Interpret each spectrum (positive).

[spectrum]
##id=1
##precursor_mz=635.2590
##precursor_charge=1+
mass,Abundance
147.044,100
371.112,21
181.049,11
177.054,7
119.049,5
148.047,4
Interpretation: Ranked ion formulas (unconfirmed): C34H39N2O10+ (100% of fragment height). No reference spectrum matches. Observed at 244 s.

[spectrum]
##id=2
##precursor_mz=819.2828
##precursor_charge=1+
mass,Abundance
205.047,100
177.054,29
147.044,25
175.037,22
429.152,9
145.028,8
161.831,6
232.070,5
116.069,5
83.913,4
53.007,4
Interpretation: Best ion formula, uncertain: C41H48NaO16+. Estimated probability 0.51. Observed at 245 s.
Peak assignments: 429.152: C21H26NaO8+; 205.047: C9H10NaO4+; 177.054: C10H9O3+; 175.037: C8H8NaO3+; 147.044: C9H7O2+; 145.028: C9H5O2+

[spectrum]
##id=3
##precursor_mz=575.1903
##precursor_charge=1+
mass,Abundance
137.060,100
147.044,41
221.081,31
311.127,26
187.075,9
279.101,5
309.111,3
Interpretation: Ranked ion formulas (unconfirmed): C32H31O10+ (92% of fragment height). If C32H31O10+: peaks explained: 311.127 C19H19O4+, 279.101 C18H15O3+, 221.081 C12H13O4+, 187.075 C12H11O2+, 147.044 C9H7O2+, 137.060 C8H9O2+. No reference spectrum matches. Observed at 250 s.

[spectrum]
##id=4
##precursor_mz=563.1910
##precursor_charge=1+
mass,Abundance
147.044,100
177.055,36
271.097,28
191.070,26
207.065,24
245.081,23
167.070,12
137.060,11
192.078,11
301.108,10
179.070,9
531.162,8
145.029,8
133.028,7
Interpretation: Ion formula C31H31O10+; adduct and structure open. This scan alone may not settle the call. Estimated probability 0.92. Observed at 253 s.
Structure candidates for C31H30O10 [M+H]+, most likely first: COC(=O)C=Cc1cc(OC)c2c(c1)C(COC(=O)C=Cc1ccc(O)cc1)C(c1cc(OC)c(O)c(OC)c1)O2 (in silico) 0.06; COc1cc(C=C(C=O)C(=Cc2cc(OC)c(O)c(OC)c2)COC(=O)C=Cc2ccc(O)cc2)cc(OC)c1O (in silico) 0.05; something else 0.89
Peak assignments: 301.108: C17H17O5+; 271.097: C16H15O4+; 245.081: C14H13O4+; 207.065: C11H11O4+; 192.078: C11H12O3+•; 191.070: C11H11O3+; 179.070: C10H11O3+; 177.055: C10H9O3+; 167.070: C9H11O3+; 147.044: C9H7O2+; 145.029: C9H5O2+; 137.060: C8H9O2+; 133.028: C8H5O2+

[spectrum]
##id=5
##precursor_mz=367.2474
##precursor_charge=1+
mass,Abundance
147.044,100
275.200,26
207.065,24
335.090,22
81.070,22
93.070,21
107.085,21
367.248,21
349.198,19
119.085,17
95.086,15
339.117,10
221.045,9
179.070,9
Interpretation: Best ion formula, uncertain: C21H35O5+. This ion alone may not settle the call. Estimated probability 0.66. Observed at 256 s.
Peak assignments: 367.248: C21H35O5+ (precursor); 275.200: C18H27O2+ loss of C3H8O3; 179.070: C10H11O3+; 147.044: C9H7O2+; 119.085: C9H11+; 107.085: C8H11+; 95.086: C7H11+; 93.070: C7H9+; 81.070: C6H9+

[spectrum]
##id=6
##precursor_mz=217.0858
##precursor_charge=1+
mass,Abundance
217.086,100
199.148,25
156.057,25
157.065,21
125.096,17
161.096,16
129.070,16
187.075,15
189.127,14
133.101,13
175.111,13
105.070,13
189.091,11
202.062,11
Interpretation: Ion formula C13H13O3+; adduct and structure open. Estimated probability 0.99. Observed at 258 s.
Peak assignments: 217.086: C13H13O3+ (precursor); 202.062: C12H10O3+•; 189.091: C12H13O2+ loss of CO; 187.075: C12H11O2+ loss of CH2O; 161.096: C11H13O+ loss of C2O2; 157.065: C11H9O+ loss of C2H4O2; 156.057: C11H8O+•; 133.101: C10H13+ loss of C3O3; 129.070: C10H9+ loss of C3H4O3; 105.070: C8H9+

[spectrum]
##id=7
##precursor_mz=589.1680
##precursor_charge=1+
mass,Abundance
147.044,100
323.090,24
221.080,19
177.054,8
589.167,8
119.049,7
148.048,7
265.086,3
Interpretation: Best ion formula, uncertain: C32H29O11+. Estimated probability 0.82. Observed at 258 s.
Peak assignments: 589.167: C32H29O11+ (precursor); 323.090: C19H15O5+; 221.080: C12H13O4+; 177.054: C10H9O3+; 147.044: C9H7O2+; 119.049: C8H7O+

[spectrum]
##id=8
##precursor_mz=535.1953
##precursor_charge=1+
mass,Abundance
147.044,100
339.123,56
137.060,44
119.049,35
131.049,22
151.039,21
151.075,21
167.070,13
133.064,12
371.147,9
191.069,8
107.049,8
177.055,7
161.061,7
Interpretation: Best ion formula, uncertain: C30H31O9+. Estimated probability 0.55. Observed at 258 s.
Peak assignments: 339.123: C20H19O5+; 191.069: C11H11O3+; 177.055: C10H9O3+; 167.070: C9H11O3+; 161.061: C10H9O2+; 151.075: C9H11O2+; 151.039: C8H7O3+; 147.044: C9H7O2+; 137.060: C8H9O2+; 133.064: C9H9O+; 131.049: C9H7O+; 119.049: C8H7O+; 107.049: C7H7O+

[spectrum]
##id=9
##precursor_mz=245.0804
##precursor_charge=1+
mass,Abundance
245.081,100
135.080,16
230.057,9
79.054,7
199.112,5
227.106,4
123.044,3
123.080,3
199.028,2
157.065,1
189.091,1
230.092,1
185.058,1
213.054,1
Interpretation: Ion C14H13O4+, likely [M+H]+ of C14H12O4; structure open. Observed at 260 s.

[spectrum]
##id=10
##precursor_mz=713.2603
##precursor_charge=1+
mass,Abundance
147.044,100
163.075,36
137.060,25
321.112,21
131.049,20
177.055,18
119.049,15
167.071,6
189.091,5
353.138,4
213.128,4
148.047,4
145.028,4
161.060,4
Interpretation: Fragments with one fitting formula: 167.071 C9H11O3+. Ranked ion formulas (unconfirmed): C40H41O12+ (92% of fragment height). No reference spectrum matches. Observed at 263 s.

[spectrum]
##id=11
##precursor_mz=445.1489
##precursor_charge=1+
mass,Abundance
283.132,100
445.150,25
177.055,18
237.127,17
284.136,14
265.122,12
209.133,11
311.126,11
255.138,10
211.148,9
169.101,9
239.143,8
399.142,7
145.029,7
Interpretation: Ion C23H25O9+, likely [M+H]+ of C23H24O9; structure open. Estimated probability 0.78. Observed at 267 s.
Peak assignments: 445.150: C23H25O9+ (precursor); 399.142: C22H23O7+ loss of CH2O2; 283.132: C18H19O3+; 265.122: C18H17O2+; 255.138: C17H19O2+; 239.143: C17H19O+; 237.127: C17H17O+; 211.148: C16H19+; 209.133: C16H17+; 177.055: C10H9O3+; 169.101: C13H13+; 145.029: C9H5O2+

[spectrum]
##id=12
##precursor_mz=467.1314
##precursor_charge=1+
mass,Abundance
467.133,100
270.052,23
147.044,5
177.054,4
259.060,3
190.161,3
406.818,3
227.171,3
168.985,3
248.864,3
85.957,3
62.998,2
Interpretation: Ion C23H24NaO9+, likely [M+Na]+ of C23H24O9; structure open. This ion alone may not settle the call. Estimated probability 0.72. Observed at 270 s.
Peak assignments: 467.133: C23H24NaO9+ (precursor); 270.052: C15H10O5+•; 259.060: C14H11O5+; 177.054: C10H9O3+; 147.044: C9H7O2+

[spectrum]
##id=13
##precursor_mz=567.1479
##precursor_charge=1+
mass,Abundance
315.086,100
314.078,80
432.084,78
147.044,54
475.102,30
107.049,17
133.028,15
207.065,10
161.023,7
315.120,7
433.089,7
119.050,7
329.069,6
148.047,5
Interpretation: Fragments with one fitting formula: 107.049 C7H7O+. Ranked ion formulas (unconfirmed): C27H28NaO12+ (86% of fragment height). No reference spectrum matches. Observed at 271 s.

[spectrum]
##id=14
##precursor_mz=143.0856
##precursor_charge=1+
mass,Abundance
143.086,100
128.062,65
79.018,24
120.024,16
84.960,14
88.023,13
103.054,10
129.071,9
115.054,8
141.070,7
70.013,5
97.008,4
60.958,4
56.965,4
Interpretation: Ion formula C11H11+; adduct and structure open. May be an in-source fragment. Observed at 275 s.

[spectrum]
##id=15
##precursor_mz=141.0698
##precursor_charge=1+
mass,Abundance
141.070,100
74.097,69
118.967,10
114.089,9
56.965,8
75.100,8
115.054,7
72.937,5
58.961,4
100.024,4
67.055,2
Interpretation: Best ion formula, uncertain: C11H9+. May be an in-source fragment. Observed at 276 s.

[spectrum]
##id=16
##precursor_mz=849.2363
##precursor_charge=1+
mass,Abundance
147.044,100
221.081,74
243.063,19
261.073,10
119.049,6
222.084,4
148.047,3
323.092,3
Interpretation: Best ion formula, uncertain: C46H41O16+. This ion alone may not settle the call. Estimated probability 0.51. Observed at 279 s.
Peak assignments: 221.081: C12H13O4+; 147.044: C9H7O2+; 119.049: C8H7O+

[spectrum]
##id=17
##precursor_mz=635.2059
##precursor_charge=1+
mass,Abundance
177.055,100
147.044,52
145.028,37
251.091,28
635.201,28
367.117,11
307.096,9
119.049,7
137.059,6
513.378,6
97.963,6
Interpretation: Ranked ion formulas (unconfirmed): C41H31O7+ (89% of fragment height). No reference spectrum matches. Observed at 282 s.

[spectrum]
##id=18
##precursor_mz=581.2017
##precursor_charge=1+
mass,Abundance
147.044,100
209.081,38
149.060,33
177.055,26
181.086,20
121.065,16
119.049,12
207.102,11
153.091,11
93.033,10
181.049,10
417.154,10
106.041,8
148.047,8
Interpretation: Best ion formula, uncertain: C31H33O11+. Estimated probability 0.51. Observed at 282 s.
Peak assignments: 417.154: C22H25O8+; 209.081: C11H13O4+; 207.102: C12H15O3+; 181.086: C10H13O3+; 181.049: C9H9O4+; 177.055: C10H9O3+; 153.091: C9H13O2+; 149.060: C9H9O2+; 147.044: C9H7O2+; 121.065: C8H9O+; 119.049: C8H7O+; 93.033: C6H5O+

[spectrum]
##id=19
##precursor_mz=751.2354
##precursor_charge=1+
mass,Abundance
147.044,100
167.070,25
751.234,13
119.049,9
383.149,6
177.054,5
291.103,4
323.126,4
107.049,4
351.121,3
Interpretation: Best ion formula, uncertain: C40H40NaO13+. Estimated probability 0.58. Observed at 283 s.
Structure candidates for C40H40O13 [M+Na]+, most likely first: COc1cc(C2OC(c3cc(OC)c(O)c(OC)c3)C(COC(=O)C=Cc3ccc(O)cc3)C2COC(=O)C=Cc2ccc(O)cc2)cc(OC)c1O 0.30; something else 0.70
Peak assignments: 751.234: C40H40NaO13+ (precursor); 383.149: C22H23O6+; 291.103: C19H15O3+; 177.054: C10H9O3+; 167.070: C9H11O3+; 147.044: C9H7O2+; 119.049: C8H7O+

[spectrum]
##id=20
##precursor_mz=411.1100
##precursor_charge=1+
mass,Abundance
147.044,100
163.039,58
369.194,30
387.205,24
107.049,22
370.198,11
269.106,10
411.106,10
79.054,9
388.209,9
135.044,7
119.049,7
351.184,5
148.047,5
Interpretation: Fragments with one fitting formula: 107.049 C7H7O+, 79.054 C6H7+. Formula: undetermined. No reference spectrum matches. Observed at 285 s.

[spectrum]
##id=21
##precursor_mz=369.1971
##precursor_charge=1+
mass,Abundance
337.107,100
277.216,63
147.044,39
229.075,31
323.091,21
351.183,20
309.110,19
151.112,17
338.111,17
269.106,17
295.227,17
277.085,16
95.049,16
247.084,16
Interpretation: Fragments with one fitting formula: 151.112 C10H15O+, 95.049 C6H7O+. Formula: undetermined. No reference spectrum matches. Observed at 287 s.

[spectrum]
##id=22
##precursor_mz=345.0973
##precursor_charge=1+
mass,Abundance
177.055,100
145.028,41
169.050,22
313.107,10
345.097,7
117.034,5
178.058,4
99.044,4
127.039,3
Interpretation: Best ion formula, uncertain: C18H17O7+. Estimated probability 0.57. Observed at 288 s.
Structure candidates for C18H16O7 [M+H]+, most likely first: COc1cc(C=CC(=O)Oc2ccc(C(=O)O)cc2OC)ccc1O 0.24; COC(=O)c1ccc(OC(=O)C=Cc2ccc(O)c(OC)c2)c(O)c1 0.12; something else 0.64
Peak assignments: 345.097: C18H17O7+ (precursor); 177.055: C10H9O3+; 169.050: C8H9O4+; 145.028: C9H5O2+; 117.034: C8H5O+; 99.044: C5H7O2+

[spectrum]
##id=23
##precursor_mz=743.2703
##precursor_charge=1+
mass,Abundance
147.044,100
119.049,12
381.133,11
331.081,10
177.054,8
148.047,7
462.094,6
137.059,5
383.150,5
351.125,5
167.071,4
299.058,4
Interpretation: Best ion formula, uncertain: C41H43O13+. Estimated probability 0.62. Observed at 288 s.
Peak assignments: 383.150: C22H23O6+; 381.133: C22H21O6+; 331.081: C17H15O7+; 177.054: C10H9O3+; 167.071: C9H11O3+; 147.044: C9H7O2+; 137.059: C8H9O2+; 119.049: C8H7O+

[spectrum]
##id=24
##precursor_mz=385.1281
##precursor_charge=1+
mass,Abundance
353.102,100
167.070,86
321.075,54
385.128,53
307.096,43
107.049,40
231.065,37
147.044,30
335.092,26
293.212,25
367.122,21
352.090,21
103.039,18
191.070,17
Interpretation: Best ion formula, uncertain: C21H21O7+. Estimated probability 0.70. Observed at 291 s.
Peak assignments: 385.128: C21H21O7+ (precursor); 353.102: C20H17O6+ loss of CH4O; 335.092: C20H15O5+ loss of CH6O2; 321.075: C19H13O5+ loss of C2H8O2; 307.096: C19H15O4+ loss of C2H6O3; 231.065: C13H11O4+; 191.070: C11H11O3+; 167.070: C9H11O3+; 147.044: C9H7O2+; 107.049: C7H7O+; 103.039: C4H7O3+

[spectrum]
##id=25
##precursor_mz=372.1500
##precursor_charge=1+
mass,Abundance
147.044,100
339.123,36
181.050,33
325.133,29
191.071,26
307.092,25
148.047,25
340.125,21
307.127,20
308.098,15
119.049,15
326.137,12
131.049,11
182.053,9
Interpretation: Precursor loses CH4O to 340.125. Formula: undetermined. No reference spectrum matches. Observed at 291 s.

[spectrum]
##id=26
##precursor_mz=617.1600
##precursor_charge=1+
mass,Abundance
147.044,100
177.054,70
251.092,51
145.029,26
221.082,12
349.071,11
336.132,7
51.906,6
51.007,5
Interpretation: Ranked ion formulas (unconfirmed): C28H29N2O14+ (95% of fragment height). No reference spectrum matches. Observed at 292 s.

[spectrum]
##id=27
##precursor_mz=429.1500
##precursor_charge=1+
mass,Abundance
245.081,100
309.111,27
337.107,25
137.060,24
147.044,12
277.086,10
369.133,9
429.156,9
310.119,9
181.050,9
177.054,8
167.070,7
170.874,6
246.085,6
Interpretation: Fragments with one fitting formula: 137.060 C8H9O2+. Ranked ion formulas (unconfirmed): C21H26NaO8+ (78% of fragment height). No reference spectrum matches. Observed at 295 s.

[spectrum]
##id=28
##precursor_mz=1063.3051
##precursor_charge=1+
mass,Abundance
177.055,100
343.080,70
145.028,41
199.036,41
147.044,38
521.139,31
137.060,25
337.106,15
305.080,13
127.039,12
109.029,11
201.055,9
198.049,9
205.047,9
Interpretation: Fragments with one fitting formula: 127.039 C6H7O3+, 109.029 C6H5O2+. Formula: undetermined. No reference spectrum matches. Observed at 299 s.

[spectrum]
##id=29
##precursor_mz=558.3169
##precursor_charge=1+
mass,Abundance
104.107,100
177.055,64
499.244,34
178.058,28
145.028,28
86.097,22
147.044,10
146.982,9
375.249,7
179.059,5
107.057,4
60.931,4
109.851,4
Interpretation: Ion C26H50NNaO8P+, likely [M+Na]+ of C26H50NO8P; structure open. Likely class: Glycerophospholipids. Estimated probability 0.76. Observed at 300 s.
Peak assignments: 499.244: C23H41NaO8P+ loss of C3H9N; 177.055: C10H9O3+; 147.044: C9H7O2+; 146.982: C2H5NaO4P+; 145.028: C9H5O2+; 104.107: C5H14NO+; 86.097: C5H12N+

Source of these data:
Source given for the study: C57BL/6N
MS platform: Q Exactive
Sample metadata: method: C18 reverse phase, positive mode, Q Exactive; time: pre sleep deprivation; material: rodent bedding; latitude and longitude as deposited: 42.06 N, 87.67 W; extract: methanol-water (1:1)
Study: ONR Primary - Stool
Accession: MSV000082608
